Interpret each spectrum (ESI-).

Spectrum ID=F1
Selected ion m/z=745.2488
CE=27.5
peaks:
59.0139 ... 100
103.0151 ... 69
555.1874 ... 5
Candidate ion formulas, none certain: C35H41N2O16-, score 0.09. Fragments with one fitting formula: 59.0139 C2H3O2-.

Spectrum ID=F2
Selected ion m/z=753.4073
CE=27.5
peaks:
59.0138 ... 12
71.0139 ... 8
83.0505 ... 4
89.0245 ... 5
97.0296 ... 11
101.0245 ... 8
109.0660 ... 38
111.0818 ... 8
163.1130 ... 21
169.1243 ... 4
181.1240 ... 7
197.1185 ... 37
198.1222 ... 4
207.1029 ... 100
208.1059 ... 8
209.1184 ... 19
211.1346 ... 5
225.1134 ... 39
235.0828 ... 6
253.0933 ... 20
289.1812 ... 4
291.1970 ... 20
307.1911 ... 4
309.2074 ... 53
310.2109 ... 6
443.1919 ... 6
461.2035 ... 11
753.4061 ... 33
C39H61O14-; most likely C39H62O14 as [M-H]-. No structure assigned.
Annotated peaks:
  753.4061: C39H61O14- precursor
  461.2035: C21H33O11-
  443.1919: C21H31O10-
  309.2074: C18H29O4-
  291.1970: C18H27O3-
  289.1812: C18H25O3-
  253.0933: C9H17O8-
  235.0828: C9H15O7-
  225.1134: C12H17O4-
  211.1346: C12H19O3-
  209.1184: C12H17O3-
  207.1029: C12H15O3-
  197.1185: C11H17O3-
  181.1240: C11H17O2-
  163.1130: C11H15O-
  111.0818: C7H11O-
  109.0660: C7H9O-
  101.0245: C4H5O3-
  97.0296: C5H5O2-
  89.0245: C3H5O3-
  83.0505: C5H7O-
  71.0139: C3H3O2-
  59.0138: C2H3O2-

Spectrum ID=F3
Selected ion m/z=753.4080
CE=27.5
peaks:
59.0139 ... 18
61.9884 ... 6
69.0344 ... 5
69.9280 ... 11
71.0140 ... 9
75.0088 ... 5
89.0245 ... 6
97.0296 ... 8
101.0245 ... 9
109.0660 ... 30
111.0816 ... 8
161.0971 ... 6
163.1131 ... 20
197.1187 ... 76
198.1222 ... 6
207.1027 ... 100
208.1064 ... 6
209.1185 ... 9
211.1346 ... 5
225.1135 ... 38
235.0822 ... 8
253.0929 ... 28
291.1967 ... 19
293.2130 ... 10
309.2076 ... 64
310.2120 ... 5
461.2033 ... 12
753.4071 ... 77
C39H61O14-; most likely C39H62O14 as [M-H]-. No structure assigned.
Annotated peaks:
  753.4071: C39H61O14- precursor
  461.2033: C21H33O11-
  309.2076: C18H29O4-
  293.2130: C18H29O3-
  291.1967: C18H27O3-
  253.0929: C9H17O8-
  235.0822: C9H15O7-
  225.1135: C12H17O4-
  211.1346: C12H19O3-
  209.1185: C12H17O3-
  207.1027: C12H15O3-
  197.1187: C11H17O3-
  163.1131: C11H15O-
  161.0971: C11H13O-
  111.0816: C7H11O-
  109.0660: C7H9O-
  101.0245: C4H5O3-
  97.0296: C5H5O2-
  89.0245: C3H5O3-
  75.0088: C2H3O3-
  71.0140: C3H3O2-
  69.0344: C4H5O-
  59.0139: C2H3O2-

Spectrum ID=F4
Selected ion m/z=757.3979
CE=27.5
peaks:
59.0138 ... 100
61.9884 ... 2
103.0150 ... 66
Candidate ion formulas, none certain: C33H61N2O17-, score 0.30. Fragments with one fitting formula: 59.0138 C2H3O2-.

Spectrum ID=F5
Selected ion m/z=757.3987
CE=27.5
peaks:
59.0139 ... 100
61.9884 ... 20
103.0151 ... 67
Candidate ion formulas, none certain: C33H61N2O17-, score 0.28. Fragments with one fitting formula: 59.0139 C2H3O2-.

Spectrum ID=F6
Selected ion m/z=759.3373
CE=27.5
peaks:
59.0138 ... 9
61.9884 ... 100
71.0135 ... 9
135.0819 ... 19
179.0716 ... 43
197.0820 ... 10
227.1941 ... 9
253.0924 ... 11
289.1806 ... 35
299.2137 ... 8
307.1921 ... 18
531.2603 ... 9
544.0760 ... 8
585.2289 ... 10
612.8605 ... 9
Fragments with one fitting formula: 135.0819 C9H11O-, 71.0135 C3H3O2-, 59.0138 C2H3O2-.

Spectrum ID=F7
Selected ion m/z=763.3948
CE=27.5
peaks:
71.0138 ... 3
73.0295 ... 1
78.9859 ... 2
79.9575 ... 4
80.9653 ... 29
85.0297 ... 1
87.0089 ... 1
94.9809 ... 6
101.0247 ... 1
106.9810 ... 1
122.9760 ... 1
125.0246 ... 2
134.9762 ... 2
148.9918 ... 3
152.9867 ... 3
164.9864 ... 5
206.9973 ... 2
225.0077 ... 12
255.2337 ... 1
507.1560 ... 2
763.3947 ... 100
Tentatively the lipid SQDG 28:3;O2 (C37H64O14S, [M-H]-).
Annotated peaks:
  763.3947: C37H63O14S- precursor
  507.1560: C21H31O12S-
  225.0077: C6H9O7S-
  206.9973: C6H7O6S-
  164.9864: C4H5O5S-
  152.9867: C3H5O5S-
  148.9918: C4H5O4S-
  134.9762: C3H3O4S-
  125.0246: C6H5O3-
  122.9760: C2H3O4S-
  106.9810: C2H3O3S-
  94.9809: CH3O3S-
  80.9653: HO3S-
  78.9859: CH3O2S-
  71.0138: C3H3O2-

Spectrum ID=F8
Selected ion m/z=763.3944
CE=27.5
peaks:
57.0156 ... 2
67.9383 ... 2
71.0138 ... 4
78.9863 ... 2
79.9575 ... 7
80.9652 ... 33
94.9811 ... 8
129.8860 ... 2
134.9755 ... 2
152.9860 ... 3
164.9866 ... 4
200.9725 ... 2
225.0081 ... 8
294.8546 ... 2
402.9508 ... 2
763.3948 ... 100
Tentatively the lipid SQDG 28:3;O2 (C37H64O14S, [M-H]-).
Annotated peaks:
  763.3948: C37H63O14S- precursor
  225.0081: C6H9O7S-
  200.9725: C3H5O8S-
  164.9866: C4H5O5S-
  152.9860: C3H5O5S-
  134.9755: C3H3O4S-
  94.9811: CH3O3S-
  80.9652: HO3S-
  78.9863: CH3O2S-
  71.0138: C3H3O2-

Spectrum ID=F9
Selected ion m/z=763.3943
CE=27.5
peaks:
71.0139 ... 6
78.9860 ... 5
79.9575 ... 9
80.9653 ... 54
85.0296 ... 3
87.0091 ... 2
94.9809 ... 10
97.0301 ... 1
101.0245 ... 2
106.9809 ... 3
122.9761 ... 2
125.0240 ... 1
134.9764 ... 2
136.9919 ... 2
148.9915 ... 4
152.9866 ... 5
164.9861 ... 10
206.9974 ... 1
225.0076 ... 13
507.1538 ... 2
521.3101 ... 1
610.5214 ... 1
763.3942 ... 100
Tentatively the lipid SQDG 28:3;O2 (C37H64O14S, [M-H]-).
Annotated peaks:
  763.3942: C37H63O14S- precursor
  225.0076: C6H9O7S-
  164.9861: C4H5O5S-
  152.9866: C3H5O5S-
  148.9915: C4H5O4S-
  134.9764: C3H3O4S-
  122.9761: C2H3O4S-
  106.9809: C2H3O3S-
  94.9809: CH3O3S-
  85.0296: C4H5O2-
  80.9653: HO3S-
  78.9860: CH3O2S-
  71.0139: C3H3O2-

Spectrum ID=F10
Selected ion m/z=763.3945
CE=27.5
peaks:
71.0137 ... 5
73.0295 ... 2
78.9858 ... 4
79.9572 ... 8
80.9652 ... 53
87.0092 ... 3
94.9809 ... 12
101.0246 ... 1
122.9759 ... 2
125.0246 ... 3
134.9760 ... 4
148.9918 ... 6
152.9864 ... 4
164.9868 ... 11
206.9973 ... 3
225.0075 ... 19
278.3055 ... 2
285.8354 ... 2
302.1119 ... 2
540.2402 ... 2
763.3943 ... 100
Tentatively the lipid SQDG 28:3;O2 (C37H64O14S, [M-H]-).
Annotated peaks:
  763.3943: C37H63O14S- precursor
  225.0075: C6H9O7S-
  206.9973: C6H7O6S-
  164.9868: C4H5O5S-
  152.9864: C3H5O5S-
  148.9918: C4H5O4S-
  134.9760: C3H3O4S-
  125.0246: C6H5O3-
  94.9809: CH3O3S-
  87.0092: C3H3O3-
  80.9652: HO3S-
  78.9858: CH3O2S-
  71.0137: C3H3O2-

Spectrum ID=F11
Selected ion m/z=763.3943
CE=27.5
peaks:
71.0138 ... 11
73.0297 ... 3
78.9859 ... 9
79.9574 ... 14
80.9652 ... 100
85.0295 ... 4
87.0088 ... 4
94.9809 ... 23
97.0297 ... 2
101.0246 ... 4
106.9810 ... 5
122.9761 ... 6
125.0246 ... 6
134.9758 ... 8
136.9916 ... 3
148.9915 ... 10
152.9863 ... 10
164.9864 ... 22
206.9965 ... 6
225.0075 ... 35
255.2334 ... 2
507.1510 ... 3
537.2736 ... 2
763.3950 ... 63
Tentatively the lipid SQDG 28:3;O2 (C37H64O14S, [M-H]-).
Annotated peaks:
  763.3950: C37H63O14S- precursor
  225.0075: C6H9O7S-
  206.9965: C6H7O6S-
  164.9864: C4H5O5S-
  152.9863: C3H5O5S-
  148.9915: C4H5O4S-
  134.9758: C3H3O4S-
  125.0246: C6H5O3-
  122.9761: C2H3O4S-
  106.9810: C2H3O3S-
  94.9809: CH3O3S-
  85.0295: C4H5O2-
  80.9652: HO3S-
  78.9859: CH3O2S-
  71.0138: C3H3O2-

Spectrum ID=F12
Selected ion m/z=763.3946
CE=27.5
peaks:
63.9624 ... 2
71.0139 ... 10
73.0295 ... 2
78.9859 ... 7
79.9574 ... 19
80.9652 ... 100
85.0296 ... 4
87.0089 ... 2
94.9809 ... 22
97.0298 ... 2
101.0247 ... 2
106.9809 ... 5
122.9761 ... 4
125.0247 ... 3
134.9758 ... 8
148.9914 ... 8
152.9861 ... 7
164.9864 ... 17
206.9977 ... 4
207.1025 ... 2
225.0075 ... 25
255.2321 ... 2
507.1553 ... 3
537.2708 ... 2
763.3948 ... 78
Tentatively the lipid SQDG 28:3;O2 (C37H64O14S, [M-H]-).
Annotated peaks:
  763.3948: C37H63O14S- precursor
  225.0075: C6H9O7S-
  164.9864: C4H5O5S-
  152.9861: C3H5O5S-
  148.9914: C4H5O4S-
  134.9758: C3H3O4S-
  122.9761: C2H3O4S-
  106.9809: C2H3O3S-
  94.9809: CH3O3S-
  80.9652: HO3S-
  78.9859: CH3O2S-
  71.0139: C3H3O2-

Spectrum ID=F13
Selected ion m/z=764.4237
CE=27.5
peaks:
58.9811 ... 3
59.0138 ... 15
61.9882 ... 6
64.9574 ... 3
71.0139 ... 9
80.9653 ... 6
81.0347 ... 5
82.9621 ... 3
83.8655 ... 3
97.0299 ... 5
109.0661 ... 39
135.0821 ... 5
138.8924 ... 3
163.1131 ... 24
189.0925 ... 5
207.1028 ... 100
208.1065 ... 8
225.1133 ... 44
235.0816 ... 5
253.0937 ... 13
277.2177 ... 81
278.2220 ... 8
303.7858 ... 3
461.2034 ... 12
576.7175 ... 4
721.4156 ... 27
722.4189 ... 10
Fragments with one fitting formula: 163.1131 C11H15O-, 135.0821 C9H11O-, 109.0661 C7H9O-, 97.0299 C5H5O2-, 71.0139 C3H3O2-, 59.0138 C2H3O2-.

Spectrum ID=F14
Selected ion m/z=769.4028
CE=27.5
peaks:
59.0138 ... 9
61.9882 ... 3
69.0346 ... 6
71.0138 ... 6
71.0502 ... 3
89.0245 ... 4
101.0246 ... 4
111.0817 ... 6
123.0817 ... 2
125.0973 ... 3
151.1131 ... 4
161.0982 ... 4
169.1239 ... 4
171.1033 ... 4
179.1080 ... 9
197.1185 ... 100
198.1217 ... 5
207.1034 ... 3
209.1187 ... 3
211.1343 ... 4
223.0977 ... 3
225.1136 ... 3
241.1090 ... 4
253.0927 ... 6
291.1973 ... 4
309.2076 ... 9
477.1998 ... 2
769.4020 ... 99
Fragments with one fitting formula: 111.0817 C7H11O-, 71.0138 C3H3O2-, 69.0346 C4H5O-, 59.0138 C2H3O2-.

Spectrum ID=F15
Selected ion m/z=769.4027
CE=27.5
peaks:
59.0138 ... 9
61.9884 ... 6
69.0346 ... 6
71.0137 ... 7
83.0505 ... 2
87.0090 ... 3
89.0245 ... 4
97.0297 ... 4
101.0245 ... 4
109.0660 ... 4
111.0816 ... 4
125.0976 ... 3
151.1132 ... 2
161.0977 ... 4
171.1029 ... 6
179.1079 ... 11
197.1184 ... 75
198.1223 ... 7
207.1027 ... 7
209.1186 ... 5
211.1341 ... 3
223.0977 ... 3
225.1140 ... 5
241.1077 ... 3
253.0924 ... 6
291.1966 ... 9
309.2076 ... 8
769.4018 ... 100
Fragments with one fitting formula: 171.1029 C9H15O3-, 109.0660 C7H9O-, 101.0245 C4H5O3-, 97.0297 C5H5O2-, 89.0245 C3H5O3-, 71.0137 C3H3O2-, 69.0346 C4H5O-, 59.0138 C2H3O2-.

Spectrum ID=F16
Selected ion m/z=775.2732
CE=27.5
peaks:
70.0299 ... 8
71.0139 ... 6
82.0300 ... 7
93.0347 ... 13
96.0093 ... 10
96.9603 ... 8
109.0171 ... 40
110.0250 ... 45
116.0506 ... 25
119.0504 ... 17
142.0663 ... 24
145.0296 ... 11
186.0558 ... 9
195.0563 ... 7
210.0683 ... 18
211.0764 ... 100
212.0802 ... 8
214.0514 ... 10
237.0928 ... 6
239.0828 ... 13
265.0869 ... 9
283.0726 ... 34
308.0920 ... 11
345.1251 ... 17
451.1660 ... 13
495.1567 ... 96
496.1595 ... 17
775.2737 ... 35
Fragments with one fitting formula: 142.0663 C10H8N-, 116.0506 C8H6N-, 110.0250 C5H4NO2-, 96.0093 C4H2NO2-, 93.0347 C6H5O-, 82.0300 C4H4NO-, 71.0139 C3H3O2-, 70.0299 C3H4NO-.

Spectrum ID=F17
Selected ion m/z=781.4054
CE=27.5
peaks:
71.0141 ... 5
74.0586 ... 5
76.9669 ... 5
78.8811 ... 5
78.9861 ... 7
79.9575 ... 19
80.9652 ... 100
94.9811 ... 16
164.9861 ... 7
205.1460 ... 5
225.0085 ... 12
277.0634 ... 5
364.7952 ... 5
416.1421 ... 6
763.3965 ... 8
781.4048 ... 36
C37H65O15S-; most likely C37H66O15S as [M-H]-. No structure assigned.
Annotated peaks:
  781.4048: C37H65O15S- precursor
  763.3965: C37H63O14S- (H2O lost)
  225.0085: C6H9O7S-
  205.1460: C10H21O4-
  164.9861: C4H5O5S-
  94.9811: CH3O3S-
  80.9652: HO3S-
  78.9861: CH3O2S-
  71.0141: C3H3O2-

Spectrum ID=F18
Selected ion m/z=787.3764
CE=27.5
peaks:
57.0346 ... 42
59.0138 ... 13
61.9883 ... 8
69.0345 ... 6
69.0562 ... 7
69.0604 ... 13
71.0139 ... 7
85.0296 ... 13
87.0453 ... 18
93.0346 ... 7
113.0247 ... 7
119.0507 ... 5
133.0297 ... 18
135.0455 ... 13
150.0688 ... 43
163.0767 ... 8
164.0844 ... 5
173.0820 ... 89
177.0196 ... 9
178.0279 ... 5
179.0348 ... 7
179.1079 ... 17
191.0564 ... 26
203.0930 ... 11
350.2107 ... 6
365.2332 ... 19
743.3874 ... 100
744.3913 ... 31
Losses from the precursor: CO2 to 743.3874. Fragments with one fitting formula: 113.0247 C5H5O3-, 93.0346 C6H5O-, 87.0453 C4H7O2-, 85.0296 C4H5O2-, 71.0139 C3H3O2-, 69.0345 C4H5O-, 59.0138 C2H3O2-, 57.0346 C3H5O-.

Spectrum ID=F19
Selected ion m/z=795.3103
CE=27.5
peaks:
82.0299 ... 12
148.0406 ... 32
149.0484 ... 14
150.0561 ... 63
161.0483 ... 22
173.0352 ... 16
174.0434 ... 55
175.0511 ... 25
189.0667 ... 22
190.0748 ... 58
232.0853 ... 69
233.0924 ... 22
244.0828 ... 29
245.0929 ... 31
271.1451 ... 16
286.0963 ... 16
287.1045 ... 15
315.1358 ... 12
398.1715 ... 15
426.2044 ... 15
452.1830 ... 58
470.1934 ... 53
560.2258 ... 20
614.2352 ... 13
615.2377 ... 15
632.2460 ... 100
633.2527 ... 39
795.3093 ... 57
Fragments with one fitting formula: 82.0299 C4H4NO-.

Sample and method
Study organism: Lygodium japonicum
Instrument: Q Exactive
Project: Reference metabolome of Lygodium japonicum, several tissues, redundant spectra removed
